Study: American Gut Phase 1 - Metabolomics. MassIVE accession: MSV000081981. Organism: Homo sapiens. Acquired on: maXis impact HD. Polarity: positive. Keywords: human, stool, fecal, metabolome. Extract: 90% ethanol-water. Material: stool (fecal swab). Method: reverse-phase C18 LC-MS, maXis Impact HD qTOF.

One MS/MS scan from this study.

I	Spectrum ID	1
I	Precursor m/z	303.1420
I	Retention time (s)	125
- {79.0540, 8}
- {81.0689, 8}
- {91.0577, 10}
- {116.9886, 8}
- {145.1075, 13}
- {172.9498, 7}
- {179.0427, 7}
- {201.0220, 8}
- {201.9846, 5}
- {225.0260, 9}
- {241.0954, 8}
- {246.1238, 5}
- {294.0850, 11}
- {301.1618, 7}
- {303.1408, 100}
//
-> Tentative composition C17H20NO4+. The selected precursor is its M+1 isotope peak.
